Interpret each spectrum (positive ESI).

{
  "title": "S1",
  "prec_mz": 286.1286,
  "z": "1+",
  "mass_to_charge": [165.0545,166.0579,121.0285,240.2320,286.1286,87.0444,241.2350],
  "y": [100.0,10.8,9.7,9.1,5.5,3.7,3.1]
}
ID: Formula candidates: C13H20NO6+ (58% of fragment height). Under C13H20NO6+: peaks explained: 165.0545 C9H9O3+, 121.0285 C7H5O2+. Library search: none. RT = 1.3 min

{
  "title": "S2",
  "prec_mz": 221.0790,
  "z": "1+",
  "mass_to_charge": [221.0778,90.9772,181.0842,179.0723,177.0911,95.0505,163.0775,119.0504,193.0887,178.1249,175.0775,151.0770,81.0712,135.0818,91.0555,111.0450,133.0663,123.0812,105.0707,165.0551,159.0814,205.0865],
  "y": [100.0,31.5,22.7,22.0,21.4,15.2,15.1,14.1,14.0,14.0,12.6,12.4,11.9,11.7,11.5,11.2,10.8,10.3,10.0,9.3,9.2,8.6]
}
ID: Ion formula probably C10H14NaO4+. This ion alone may not settle the call. RT = 1.2 min

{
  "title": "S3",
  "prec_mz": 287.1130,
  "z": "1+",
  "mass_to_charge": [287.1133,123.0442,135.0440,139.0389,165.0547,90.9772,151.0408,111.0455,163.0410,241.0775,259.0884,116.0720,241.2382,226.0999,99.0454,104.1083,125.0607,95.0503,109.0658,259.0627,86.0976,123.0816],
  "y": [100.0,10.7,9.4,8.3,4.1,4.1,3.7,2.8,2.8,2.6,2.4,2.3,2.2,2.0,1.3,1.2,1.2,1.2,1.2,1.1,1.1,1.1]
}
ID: Losses from the precursor: C6H10O5 to 125.0607. By mass alone: 139.0389 C7H7O3+, 123.0442 C7H7O2+. Formula: undetermined. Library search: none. RT = 1.4 min

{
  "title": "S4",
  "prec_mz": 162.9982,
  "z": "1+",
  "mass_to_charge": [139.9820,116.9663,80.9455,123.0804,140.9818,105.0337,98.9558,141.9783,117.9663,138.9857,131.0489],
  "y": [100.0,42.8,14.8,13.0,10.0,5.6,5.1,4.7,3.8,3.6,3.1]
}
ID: Likely inorganic or metal-containing ion. Estimated probability 0.80. RT = 1.2 min

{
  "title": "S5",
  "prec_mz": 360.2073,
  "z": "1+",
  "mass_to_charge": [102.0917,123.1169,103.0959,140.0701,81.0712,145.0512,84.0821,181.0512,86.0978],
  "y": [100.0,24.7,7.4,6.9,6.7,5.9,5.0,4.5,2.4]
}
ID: By mass alone: 145.0512 C7H5N4+, 123.1169 C9H15+, 102.0917 C5H12NO+. Formula: undetermined. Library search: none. RT = 1.4 min

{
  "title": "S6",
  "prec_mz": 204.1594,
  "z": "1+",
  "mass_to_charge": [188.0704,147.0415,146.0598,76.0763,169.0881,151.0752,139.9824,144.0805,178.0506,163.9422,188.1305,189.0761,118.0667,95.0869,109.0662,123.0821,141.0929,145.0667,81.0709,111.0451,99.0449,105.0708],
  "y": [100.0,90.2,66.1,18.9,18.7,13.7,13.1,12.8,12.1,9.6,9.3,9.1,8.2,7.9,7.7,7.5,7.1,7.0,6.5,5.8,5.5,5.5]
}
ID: Ion formula probably C10H22NO3+. A better scan would help confirm this. Much of the strong signal is not assigned to this ion. RT = 1.3 min

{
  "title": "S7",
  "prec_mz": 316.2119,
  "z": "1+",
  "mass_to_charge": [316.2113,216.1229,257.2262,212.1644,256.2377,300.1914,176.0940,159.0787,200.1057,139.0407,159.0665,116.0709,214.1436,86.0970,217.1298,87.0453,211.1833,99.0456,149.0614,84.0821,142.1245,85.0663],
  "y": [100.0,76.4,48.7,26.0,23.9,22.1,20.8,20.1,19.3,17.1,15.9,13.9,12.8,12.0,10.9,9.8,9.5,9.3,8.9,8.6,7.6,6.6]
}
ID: C16H30NO5+; most likely C16H29NO5 as [M+H]+. No structure assigned. RT = 1.4 min

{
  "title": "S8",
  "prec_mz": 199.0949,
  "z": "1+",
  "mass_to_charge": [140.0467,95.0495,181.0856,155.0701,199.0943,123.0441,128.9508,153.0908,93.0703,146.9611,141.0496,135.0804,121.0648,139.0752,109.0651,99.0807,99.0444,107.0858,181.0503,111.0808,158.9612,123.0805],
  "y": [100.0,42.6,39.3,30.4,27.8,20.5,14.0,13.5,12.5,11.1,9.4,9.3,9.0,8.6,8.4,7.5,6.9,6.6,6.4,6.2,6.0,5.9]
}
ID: Losses from the precursor: H2O to 181.0856, CH2O2 to 153.0908. By mass alone: 155.0701 C8H11O3+, 135.0804 C9H11O+, 123.0805 C8H11O+, 123.0441 C7H7O2+, 121.0648 C8H9O+, 111.0808 C7H11O+, 109.0651 C7H9O+, 107.0858 C8H11+, 99.0807 C6H11O+, 99.0444 C5H7O2+, 95.0495 C6H7O+, 93.0703 C7H9+. Formula: undetermined. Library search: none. RT = 1.1 min

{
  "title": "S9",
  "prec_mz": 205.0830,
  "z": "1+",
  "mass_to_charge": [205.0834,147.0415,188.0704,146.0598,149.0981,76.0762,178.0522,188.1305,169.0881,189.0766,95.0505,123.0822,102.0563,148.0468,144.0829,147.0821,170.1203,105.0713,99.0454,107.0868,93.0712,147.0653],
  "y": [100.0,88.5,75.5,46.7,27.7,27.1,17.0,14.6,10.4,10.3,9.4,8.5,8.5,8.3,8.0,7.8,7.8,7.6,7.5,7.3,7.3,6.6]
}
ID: Ion formula probably C10H14NaO3+. Much of the strong signal is not assigned to this ion. RT = 1.3 min

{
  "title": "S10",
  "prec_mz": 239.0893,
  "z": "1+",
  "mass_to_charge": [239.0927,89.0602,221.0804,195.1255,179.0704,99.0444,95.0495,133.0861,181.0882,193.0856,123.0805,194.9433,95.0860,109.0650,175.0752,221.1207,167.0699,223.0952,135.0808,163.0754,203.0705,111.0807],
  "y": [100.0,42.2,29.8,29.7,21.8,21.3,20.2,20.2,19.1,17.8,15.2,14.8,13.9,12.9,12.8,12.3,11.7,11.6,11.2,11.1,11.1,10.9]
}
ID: By mass alone: 133.0861 C6H13O3+, 123.0805 C8H11O+, 111.0807 C7H11O+, 109.0650 C7H9O+, 99.0444 C5H7O2+, 95.0860 C7H11+, 95.0495 C6H7O+, 89.0602 C4H9O2+. Commonly read as 133.0861 (polyethylene glycol unit), 89.0602 (polyethylene glycol unit), though other structures fit. Formula: undetermined. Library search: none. RT = 1.4 min

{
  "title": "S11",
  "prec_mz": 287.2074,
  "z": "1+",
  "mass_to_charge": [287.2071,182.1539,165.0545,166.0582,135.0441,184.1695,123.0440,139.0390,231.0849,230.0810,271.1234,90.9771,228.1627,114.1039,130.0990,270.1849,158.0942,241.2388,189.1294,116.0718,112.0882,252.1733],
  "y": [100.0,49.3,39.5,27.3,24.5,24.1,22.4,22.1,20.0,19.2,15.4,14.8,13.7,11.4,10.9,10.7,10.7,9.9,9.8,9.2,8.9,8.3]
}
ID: Formula: undetermined. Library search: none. RT = 1.2 min

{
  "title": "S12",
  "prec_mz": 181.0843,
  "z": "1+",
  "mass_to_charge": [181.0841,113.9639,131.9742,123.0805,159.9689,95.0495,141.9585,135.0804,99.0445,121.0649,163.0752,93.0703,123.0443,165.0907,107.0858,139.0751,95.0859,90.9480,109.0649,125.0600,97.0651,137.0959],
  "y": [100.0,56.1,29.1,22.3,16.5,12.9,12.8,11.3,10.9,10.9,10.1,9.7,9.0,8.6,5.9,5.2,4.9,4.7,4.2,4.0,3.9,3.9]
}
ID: Losses from the precursor: H2O to 163.0752. By mass alone: 137.0959 C9H13O+, 135.0804 C9H11O+, 125.0600 C7H9O2+, 123.0805 C8H11O+, 123.0443 C7H7O2+, 121.0649 C8H9O+, 109.0649 C7H9O+, 107.0858 C8H11+, 99.0445 C5H7O2+, 97.0651 C6H9O+, 95.0859 C7H11+. Formula: undetermined. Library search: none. RT = 1.2 min

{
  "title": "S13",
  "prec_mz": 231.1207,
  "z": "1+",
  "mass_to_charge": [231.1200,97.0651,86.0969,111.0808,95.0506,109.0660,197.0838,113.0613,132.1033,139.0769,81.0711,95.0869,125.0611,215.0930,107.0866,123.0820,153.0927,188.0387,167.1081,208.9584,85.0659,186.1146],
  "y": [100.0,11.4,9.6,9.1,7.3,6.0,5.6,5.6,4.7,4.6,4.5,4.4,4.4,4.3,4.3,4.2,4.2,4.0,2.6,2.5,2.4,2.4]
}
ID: By mass alone: 86.0969 C5H12N+. Commonly read as 86.0969 (leucine or isoleucine immonium), though other structures fit. Formula: undetermined. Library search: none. RT = 1.1 min

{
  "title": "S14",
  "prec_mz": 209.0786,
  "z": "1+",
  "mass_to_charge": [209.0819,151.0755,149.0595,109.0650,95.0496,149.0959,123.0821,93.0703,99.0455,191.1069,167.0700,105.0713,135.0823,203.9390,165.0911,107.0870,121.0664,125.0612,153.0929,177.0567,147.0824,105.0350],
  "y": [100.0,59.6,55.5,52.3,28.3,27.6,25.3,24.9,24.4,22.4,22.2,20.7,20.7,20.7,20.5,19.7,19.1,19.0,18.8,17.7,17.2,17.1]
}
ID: By mass alone: 109.0650 C7H9O+, 95.0496 C6H7O+, 93.0703 C7H9+. Formula: undetermined. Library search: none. RT = 1.4 min

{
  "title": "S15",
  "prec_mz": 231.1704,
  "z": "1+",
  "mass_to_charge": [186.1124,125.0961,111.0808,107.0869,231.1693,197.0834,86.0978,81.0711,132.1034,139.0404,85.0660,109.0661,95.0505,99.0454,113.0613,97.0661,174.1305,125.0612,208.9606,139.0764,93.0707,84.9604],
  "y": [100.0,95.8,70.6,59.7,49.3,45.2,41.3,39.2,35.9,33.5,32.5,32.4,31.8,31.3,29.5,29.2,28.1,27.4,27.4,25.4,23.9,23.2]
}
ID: The ion is C11H23N2O3+. A better scan would help confirm this. RT = 1.2 min

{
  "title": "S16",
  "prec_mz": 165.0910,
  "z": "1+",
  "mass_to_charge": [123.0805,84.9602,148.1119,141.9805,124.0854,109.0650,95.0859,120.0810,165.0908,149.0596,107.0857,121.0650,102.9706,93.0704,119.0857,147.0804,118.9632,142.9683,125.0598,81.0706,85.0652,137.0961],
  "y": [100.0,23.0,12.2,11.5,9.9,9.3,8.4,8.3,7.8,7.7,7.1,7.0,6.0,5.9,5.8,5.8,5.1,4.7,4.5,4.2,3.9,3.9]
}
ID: C10H13O2+; most likely C10H12O2 as [M+H]+. No structure assigned. Estimated probability 0.83. RT = 1.2 min.
Peaks: 81.0706 C6H9+ loss of C4H4O2 | 93.0704 C7H9+ loss of C3H4O2 | 95.0859 C7H11+ loss of C3H2O2 | 107.0857 C8H11+ loss of C2H2O2 | 109.0650 C7H9O+ loss of C3H4O | 119.0857 C9H11+ loss of CH2O2 | 121.0650 C8H9O+ loss of C2H4O | 123.0805 C8H11O+ loss of C2H2O | 125.0598 C7H9O2+ loss of C3H4 | 147.0804 C10H11O+ loss of H2O | 149.0596 C9H9O2+ loss of CH4 | 165.0908 C10H13O2+ (precursor)

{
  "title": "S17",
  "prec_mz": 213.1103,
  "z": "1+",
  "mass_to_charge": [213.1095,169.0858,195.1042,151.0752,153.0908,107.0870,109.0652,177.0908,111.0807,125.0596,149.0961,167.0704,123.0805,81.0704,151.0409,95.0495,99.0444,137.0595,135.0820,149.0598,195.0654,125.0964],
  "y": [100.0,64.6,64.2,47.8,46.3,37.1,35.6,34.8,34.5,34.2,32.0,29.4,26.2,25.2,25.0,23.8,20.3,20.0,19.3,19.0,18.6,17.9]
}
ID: Ion formula probably C9H18NaO4+. This spectrum alone may not be enough to confirm it. RT = 1.2 min

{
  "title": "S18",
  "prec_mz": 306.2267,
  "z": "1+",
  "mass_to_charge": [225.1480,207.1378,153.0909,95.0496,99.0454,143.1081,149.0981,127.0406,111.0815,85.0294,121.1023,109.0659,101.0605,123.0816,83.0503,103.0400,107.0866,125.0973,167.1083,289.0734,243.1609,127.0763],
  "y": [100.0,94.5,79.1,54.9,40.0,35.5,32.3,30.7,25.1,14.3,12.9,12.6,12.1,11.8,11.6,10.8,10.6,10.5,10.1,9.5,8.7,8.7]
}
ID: Ion formula probably C15H32NO5+. This spectrum alone may not be enough to confirm it. Estimated probability 0.56. RT = 1.4 min.
Peaks: 85.0294 C4H5O2+ | 95.0496 C6H7O+ | 101.0605 C5H9O2+ | 103.0400 C4H7O3+ | 107.0866 C8H11+ | 121.1023 C9H13+ | 127.0763 C7H11O2+ | 153.0909 C9H13O2+ | 207.1378 C13H19O2+ loss of C2H13NO3 | 225.1480 C13H21O3+ loss of C2H11NO2

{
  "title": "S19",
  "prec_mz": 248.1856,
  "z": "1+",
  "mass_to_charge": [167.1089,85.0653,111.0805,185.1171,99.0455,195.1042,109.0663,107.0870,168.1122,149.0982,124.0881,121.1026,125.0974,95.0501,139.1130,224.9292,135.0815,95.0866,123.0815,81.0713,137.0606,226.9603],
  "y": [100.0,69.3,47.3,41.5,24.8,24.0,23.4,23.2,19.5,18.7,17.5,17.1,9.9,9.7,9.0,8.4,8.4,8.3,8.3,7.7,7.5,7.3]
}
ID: Ion formula probably C12H26NO4+. A better scan would help confirm this. RT = 1.3 min

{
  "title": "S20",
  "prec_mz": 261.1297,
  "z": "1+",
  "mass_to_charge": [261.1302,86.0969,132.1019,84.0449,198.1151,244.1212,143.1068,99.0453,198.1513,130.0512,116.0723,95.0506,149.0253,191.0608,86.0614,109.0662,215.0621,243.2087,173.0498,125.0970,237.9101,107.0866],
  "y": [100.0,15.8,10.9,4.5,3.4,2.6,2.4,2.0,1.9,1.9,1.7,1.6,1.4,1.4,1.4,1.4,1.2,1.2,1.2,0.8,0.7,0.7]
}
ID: Formula: undetermined. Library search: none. RT = 1.1 min

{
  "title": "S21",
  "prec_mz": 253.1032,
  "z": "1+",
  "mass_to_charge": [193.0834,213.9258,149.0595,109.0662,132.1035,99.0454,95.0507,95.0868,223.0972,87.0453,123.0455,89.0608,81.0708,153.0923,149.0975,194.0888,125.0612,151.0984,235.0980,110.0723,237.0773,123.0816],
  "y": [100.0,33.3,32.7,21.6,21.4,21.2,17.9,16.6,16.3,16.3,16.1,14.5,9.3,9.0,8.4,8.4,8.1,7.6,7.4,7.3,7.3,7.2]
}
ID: Losses from the precursor: C2H4O2 to 193.0834. By mass alone: 151.0984 C7H11N4+. Formula: undetermined. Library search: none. RT = 1.3 min

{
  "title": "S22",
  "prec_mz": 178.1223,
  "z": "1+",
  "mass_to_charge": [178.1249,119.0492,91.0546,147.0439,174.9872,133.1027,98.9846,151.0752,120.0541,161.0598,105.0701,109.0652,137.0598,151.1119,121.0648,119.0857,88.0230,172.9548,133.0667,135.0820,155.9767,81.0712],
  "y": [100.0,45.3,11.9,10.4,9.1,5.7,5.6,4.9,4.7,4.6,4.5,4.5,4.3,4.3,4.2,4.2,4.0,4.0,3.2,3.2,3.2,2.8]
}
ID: Losses from the precursor: C3H9N to 119.0492. By mass alone: 151.1119 C10H15O+, 121.0648 C8H9O+, 119.0857 C9H11+, 109.0652 C7H9O+, 105.0701 C8H9+, 91.0546 C7H7+. Commonly read as 91.0546 (benzyl or tropylium), though other structures fit. Formula candidates: C11H16NO+ (42% of fragment height). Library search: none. RT = 1.4 min

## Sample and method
Listed for the study as a whole: Homo sapiens, environmental samples
MS platform: Orbitrap (Q-Exactive)
Preparation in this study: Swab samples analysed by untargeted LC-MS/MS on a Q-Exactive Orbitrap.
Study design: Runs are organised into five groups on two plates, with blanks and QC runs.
Run details: material: swab
